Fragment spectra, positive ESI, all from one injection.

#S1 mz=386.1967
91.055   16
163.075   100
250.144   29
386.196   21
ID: C22H28NO5+; most likely C22H27NO5 as [M+H]+. No structure assigned. (p = 0.82). Observed at 4.4 min.
Fragment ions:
  91.055 C7H7+
  163.075 C10H11O2+
  250.144 C14H20NO3+ (loss of C8H8O2)
  386.196 precursor
Candidates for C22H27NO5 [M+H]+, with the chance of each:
  Muramine, COc1cc2c(cc1OC)C(=O)Cc1ccc(OC)c(OC)c1CN(C)CC2 (0.18)
  CC1=C(C(=O)NC(C)c2ccc3c(c2)OCCO3)C2(CCC(C)CC2)OC1=O (0.05)
  CCOc1ccc(OCCCC(=O)NC(C)c2ccc3c(c2)OCCO3)cc1 (0.04)
  not listed (0.73)

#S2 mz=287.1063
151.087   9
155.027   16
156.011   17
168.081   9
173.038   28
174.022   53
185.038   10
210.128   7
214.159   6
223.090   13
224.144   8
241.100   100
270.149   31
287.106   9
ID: Mass differences fit CH2O2 to 241.100, CH2O2 + H2O to 223.090. Fragments with one fitting formula: 151.087 C8H11N2O+. No confident formula. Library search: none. Observed at 4.4 min.

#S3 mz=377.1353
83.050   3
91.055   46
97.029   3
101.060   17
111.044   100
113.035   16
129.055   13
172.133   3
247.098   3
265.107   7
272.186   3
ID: Fragments with one fitting formula: 129.055 C6H9O3+, 113.035 C4H5N2O2+, 111.044 C6H7O2+, 101.060 C5H9O2+, 91.055 C7H7+. Ranked ion formulas (unconfirmed): C19H17N6O3+ 0.21; C18H21N2O7+ 0.14. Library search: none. Observed at 4.5 min.

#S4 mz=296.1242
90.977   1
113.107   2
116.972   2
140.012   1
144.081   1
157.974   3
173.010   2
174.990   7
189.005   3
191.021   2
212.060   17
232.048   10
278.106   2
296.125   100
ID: The ion is C16H19NNaO3+. Another ion of the same compound would help confirm this. Observed at 4.6 min.

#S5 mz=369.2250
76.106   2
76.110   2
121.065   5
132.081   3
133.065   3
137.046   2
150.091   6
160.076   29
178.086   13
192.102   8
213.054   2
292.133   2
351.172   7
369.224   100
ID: Fragments with one fitting formula: 132.081 C9H10N+, 121.065 C8H9O+. No confident formula. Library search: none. Observed at 4.7 min.

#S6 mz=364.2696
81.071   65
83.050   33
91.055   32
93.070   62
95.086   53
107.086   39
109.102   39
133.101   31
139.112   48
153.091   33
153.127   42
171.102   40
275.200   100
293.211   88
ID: Tentatively the lipid FA 18:1;O4 (C18H34O6, [M+NH4]+). (p = 0.57). Observed at 4.7 min.
Fragment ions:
  81.071 C6H9+
  83.050 C5H7O+
  91.055 C7H7+
  93.070 C7H9+
  95.086 C7H11+
  107.086 C8H11+
  109.102 C8H13+
  133.101 C10H13+
  139.112 C9H15O+
  153.091 C9H13O2+
  153.127 C10H17O+
  171.102 C9H15O3+ (loss of C9H23NO3)
  275.200 C18H27O2+ (loss of H11NO4)
  293.211 C18H29O3+ (loss of H9NO3)

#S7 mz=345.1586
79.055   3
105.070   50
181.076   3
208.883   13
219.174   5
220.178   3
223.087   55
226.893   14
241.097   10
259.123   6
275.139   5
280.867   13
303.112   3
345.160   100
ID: Fragments with one fitting formula: 105.070 C8H9+, 79.055 C6H7+. No confident formula. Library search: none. Observed at 4.7 min.

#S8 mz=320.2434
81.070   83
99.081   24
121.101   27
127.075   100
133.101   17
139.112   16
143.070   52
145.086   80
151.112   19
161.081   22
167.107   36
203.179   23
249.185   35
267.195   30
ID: Tentatively the lipid FA 16:1;O3 (C16H30O5, [M+NH4]+). (p = 0.78). Observed at 4.8 min.
Fragment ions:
  81.070 C6H9+
  99.081 C6H11O+
  121.101 C9H13+ (loss of C7H21NO5)
  127.075 C7H11O2+ (loss of C9H23NO3)
  133.101 C10H13+ (loss of C6H21NO5)
  139.112 C9H15O+ (loss of C7H19NO4)
  143.070 C7H11O3+ (loss of C9H23NO2)
  145.086 C7H13O3+ (loss of C9H21NO2)
  151.112 C10H15O+ (loss of C6H19NO4)
  161.081 C7H13O4+ (loss of C9H21NO)
  167.107 C10H15O2+ (loss of C6H19NO3)
  203.179 C15H23+ (loss of CH11NO5)
  249.185 C16H25O2+ (loss of H9NO3)
  267.195 C16H27O3+ (loss of 2 H2O + NH3)

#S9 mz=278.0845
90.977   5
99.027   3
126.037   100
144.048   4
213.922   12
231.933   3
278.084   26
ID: C14H16NO3S+; most likely C14H15NO3S as [M+H]+. No structure assigned. (p = 0.89). Observed at 4.8 min.
Fragment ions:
  126.037 C6H8NS+ (loss of C8H8O3)
  144.048 C6H10NOS+ (loss of C8H6O2)
  278.084 precursor
Candidates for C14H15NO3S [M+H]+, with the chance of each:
  Acaromyester A, Cc1ncsc1CCOC(=O)Cc1ccc(O)cc1 (0.39)
  Cc1ncsc1CCOc1ccc2c(c1)OCC2O (0.03)
  not listed (0.58)

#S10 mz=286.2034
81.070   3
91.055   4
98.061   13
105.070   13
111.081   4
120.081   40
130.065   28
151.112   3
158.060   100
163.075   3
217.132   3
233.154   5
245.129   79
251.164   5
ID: Fragments with one fitting formula: 98.061 C5H8NO+. No confident formula. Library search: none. Observed at 4.8 min.

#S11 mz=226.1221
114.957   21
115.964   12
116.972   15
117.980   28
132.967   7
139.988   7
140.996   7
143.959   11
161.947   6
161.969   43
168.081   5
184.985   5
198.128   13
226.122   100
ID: Mass differences fit CO to 198.128. No confident formula. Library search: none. Observed at 4.8 min.

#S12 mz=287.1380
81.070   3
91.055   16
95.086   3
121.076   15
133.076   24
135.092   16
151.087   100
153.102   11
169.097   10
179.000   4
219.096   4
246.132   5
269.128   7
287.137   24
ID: Ranked ion formulas (unconfirmed): C16H19N2O3+ 0.80. If right, neutral C16H18N2O3, [M+H]+. If C16H19N2O3+: main product ions: 269.128 C16H17N2O2+, 169.097 C8H13N2O2+, 153.102 C8H13N2O+, 151.087 C8H11N2O+, 135.092 C8H11N2+, 133.076 C8H9N2+, 121.076 C7H9N2+, 91.055 C7H7+. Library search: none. Observed at 4.9 min.

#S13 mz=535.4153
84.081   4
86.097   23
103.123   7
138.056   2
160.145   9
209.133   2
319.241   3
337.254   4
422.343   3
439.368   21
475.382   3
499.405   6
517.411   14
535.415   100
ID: Fragments with one fitting formula: 160.145 C7H18N3O+, 138.056 C7H8NO2+, 103.123 C5H15N2+, 86.097 C5H12N+, 84.081 C5H10N+. No confident formula. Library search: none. Observed at 4.9 min.

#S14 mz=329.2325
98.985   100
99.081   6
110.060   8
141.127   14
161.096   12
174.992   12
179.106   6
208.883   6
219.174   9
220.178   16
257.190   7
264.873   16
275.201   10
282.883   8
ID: The ion is C18H33O5+. A better scan would help confirm this. Some main peaks are unassigned, so the spectrum may be mixed. Observed at 5.0 min.

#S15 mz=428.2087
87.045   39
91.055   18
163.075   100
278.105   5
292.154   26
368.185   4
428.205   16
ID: Fragments with one fitting formula: 91.055 C7H7+, 87.045 C4H7O2+. Ranked ion formulas (unconfirmed): C24H30NO6+ 0.18; C21H34NO6S+ 0.11. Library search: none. Observed at 5.1 min.

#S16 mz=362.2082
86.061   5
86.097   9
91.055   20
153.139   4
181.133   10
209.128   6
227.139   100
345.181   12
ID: Mass differences fit NH3 to 345.181. Ranked ion formulas (unconfirmed): C19H28N3O4+ 0.62. If right, neutral C19H27N3O4, [M+H]+. If C19H28N3O4+: peaks explained: 345.181 C19H25N2O4+, 227.139 C11H19N2O3+, 209.128 C11H17N2O2+, 181.133 C10H17N2O+, 153.139 C9H17N2+, 91.055 C7H7+, 86.097 C5H12N+, 86.061 C4H8NO+. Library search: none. Observed at 5.1 min.

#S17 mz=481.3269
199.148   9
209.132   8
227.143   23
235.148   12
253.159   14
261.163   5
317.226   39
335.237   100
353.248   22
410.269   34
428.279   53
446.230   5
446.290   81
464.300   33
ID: Tentatively 7-oxo-glycodeoxycholate, CC(CCC(=O)NCC(=O)O)C1CCC2C3C(=O)CC4CC(O)CCC4(C)C3CC(O)C12C (C26H41NO6, [M+NH4]+). Class: Steroids and steroid derivatives. (p = 0.61). Observed at 5.1 min.
Fragment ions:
  199.148 C15H19+
  209.132 C16H17+
  227.143 C16H19O+
  235.148 C18H19+
  253.159 C18H21O+
  261.163 C20H21+
  317.226 C24H29+ (loss of C2H16N2O6)
  335.237 C24H31O+ (loss of C2H14N2O5)
  353.248 C24H33O2+ (loss of C2H12N2O4)
  410.269 C26H36NO3+ (loss of H9NO3)
  428.279 C26H38NO4+ (loss of 2 H2O + NH3)
  446.290 C26H40NO5+ (loss of H2O + NH3)
  464.300 C26H42NO6+ (loss of NH3)
Candidates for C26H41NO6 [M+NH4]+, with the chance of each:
  7-oxo-glycodeoxycholate, CC(CCC(=O)NCC(=O)O)C1CCC2C3C(=O)CC4CC(O)CCC4(C)C3CC(O)C12C (0.61)
  not listed (0.39)

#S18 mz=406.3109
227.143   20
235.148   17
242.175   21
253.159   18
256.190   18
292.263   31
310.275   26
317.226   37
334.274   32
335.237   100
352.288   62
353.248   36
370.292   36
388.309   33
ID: No confident formula. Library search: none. Observed at 5.1 min.

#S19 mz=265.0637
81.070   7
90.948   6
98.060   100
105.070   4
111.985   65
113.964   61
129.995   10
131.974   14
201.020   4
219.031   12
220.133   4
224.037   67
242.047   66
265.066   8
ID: Fragments with one fitting formula: 98.060 C5H8NO+, 81.070 C6H9+. No confident formula. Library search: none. Observed at 5.1 min.

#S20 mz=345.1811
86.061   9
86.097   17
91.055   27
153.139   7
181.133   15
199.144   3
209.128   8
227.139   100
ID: C19H25N2O4+; most likely C19H24N2O4 as [M+H]+. No structure assigned. Class: Carboxylic acids and derivatives. (p = 0.90). Observed at 5.1 min.
Fragment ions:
  86.061 C4H8NO+
  86.097 C5H12N+
  91.055 C7H7+
  153.139 C9H17N2+ (loss of C10H8O4)
  181.133 C10H17N2O+ (loss of C9H8O3)
  209.128 C11H17N2O2+ (loss of C8H8O2)
  227.139 C11H19N2O3+ (loss of C8H6O)
Candidates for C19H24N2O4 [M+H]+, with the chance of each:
  CC(C)CC1NC(=O)C2CC(OC(=O)Cc3ccccc3)CN2C1=O (in silico) (0.14)
  CCC(C)C1NC(=O)C2CC(OC(=O)Cc3ccccc3)CN2C1=O (in silico) (0.03)
  not listed (0.83)

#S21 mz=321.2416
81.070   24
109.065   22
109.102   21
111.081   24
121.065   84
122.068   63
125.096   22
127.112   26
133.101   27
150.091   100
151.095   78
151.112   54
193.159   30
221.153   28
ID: C20H33O3+; most likely C20H32O3 as [M+H]+. No structure assigned. (p = 0.76). Observed at 5.1 min.
Fragment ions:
  81.070 C6H9+
  109.065 C7H9O+
  109.102 C8H13+
  111.081 C7H11O+
  121.065 C8H9O+
  125.096 C8H13O+ (loss of C12H20O2)
  127.112 C8H15O+ (loss of C12H18O2)
  133.101 C10H13+ (loss of C10H20O3)
  151.112 C10H15O+ (loss of C10H18O2)
  193.159 C13H21O+ (loss of C7H12O2)
  221.153 C14H21O2+ (loss of C6H12O)

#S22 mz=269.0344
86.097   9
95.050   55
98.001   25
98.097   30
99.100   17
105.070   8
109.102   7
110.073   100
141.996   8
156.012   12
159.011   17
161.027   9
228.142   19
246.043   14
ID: Fragments with one fitting formula: 105.070 C8H9+, 95.050 C6H7O+. No confident formula. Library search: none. Observed at 5.2 min.

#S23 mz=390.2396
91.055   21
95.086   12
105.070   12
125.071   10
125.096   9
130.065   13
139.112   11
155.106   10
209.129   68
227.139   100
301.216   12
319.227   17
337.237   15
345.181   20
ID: Mass differences fit C2H7N to 345.181. Fragments with one fitting formula: 130.065 C9H8N+, 125.096 C8H13O+, 105.070 C8H9+, 95.086 C7H11+, 91.055 C7H7+. Ranked ion formulas (unconfirmed): C21H32N3O4+ 0.11. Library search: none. Observed at 5.2 min.

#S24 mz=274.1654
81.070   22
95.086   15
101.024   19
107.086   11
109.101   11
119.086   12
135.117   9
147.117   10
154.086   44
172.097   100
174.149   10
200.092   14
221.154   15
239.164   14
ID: C13H24NO5+; most likely C13H23NO5 as [M+H]+. No structure assigned. (p = 0.72). Observed at 5.2 min.
Fragment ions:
  81.070 C6H9+ (loss of C7H15NO5)
  95.086 C7H11+ (loss of C6H13NO5)
  101.024 C4H5O3+ (loss of C9H19NO2)
  107.086 C8H11+ (loss of C5H13NO5)
  109.101 C8H13+ (loss of C5H11NO5)
  119.086 C9H11+ (loss of C4H13NO5)
  135.117 C10H15+ (loss of C3H9NO5)
  147.117 C11H15+ (loss of C2H9NO5)
  154.086 C8H12NO2+ (loss of C5H12O3)
  172.097 C8H14NO3+ (loss of C5H10O2)
  174.149 C9H20NO2+ (loss of C4H4O3)
  200.092 C9H14NO4+ (loss of C4H10O)

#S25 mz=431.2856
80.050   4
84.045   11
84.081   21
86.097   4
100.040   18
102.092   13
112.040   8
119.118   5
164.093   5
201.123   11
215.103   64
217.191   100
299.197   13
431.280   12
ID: Fragments with one fitting formula: 112.040 C5H6NO2+, 102.092 C5H12NO+, 100.040 C4H6NO2+, 84.081 C5H10N+, 84.045 C4H6NO+. Ranked ion formulas (unconfirmed): C20H39N4O6+ 0.10. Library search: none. Observed at 5.2 min.

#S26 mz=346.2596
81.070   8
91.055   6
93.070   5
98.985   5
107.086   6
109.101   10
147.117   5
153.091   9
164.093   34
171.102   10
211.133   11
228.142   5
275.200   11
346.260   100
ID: Fragments with one fitting formula: 171.102 C9H15O3+, 109.101 C8H13+, 107.086 C8H11+, 93.070 C7H9+, 91.055 C7H7+, 81.070 C6H9+. No confident formula. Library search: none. Observed at 5.2 min.

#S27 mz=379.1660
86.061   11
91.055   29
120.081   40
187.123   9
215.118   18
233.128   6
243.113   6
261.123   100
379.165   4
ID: Fragments with one fitting formula: 120.081 C8H10N+, 91.055 C7H7+, 86.061 C4H8NO+. Ranked ion formulas (unconfirmed): C22H23N2O4+ 0.45. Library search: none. Observed at 5.2 min.

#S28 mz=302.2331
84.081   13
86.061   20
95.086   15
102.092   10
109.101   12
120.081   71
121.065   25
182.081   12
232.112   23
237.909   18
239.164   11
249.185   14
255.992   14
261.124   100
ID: Tentative composition C16H32NO4+. This spectrum alone may not be enough to confirm it. (p = 0.68). Observed at 5.2 min.
Fragment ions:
  95.086 C7H11+
  109.101 C8H13+ (loss of C8H19NO4)
  121.065 C8H9O+ (loss of C8H23NO3)
  239.164 C14H23O3+ (loss of C2H9NO)
  249.185 C16H25O2+ (loss of 2 H2O + NH3)

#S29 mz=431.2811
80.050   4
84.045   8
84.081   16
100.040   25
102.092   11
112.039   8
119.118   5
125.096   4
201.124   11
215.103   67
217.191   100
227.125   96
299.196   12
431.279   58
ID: Fragments with one fitting formula: 119.118 C5H15N2O+, 112.039 C5H6NO2+, 102.092 C5H12NO+, 100.040 C4H6NO2+, 84.081 C5H10N+, 84.045 C4H6NO+. No confident formula. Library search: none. Observed at 5.2 min.

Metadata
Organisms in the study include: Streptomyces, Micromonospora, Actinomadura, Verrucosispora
MS platform: Q Exactive
Strain: PTE-030
Method: Q Exactive, C18, positive mode
Time: 7 days
Material: bacterial culture crude extract
Extract: ethyl acetate
Medium: medium A1
Study: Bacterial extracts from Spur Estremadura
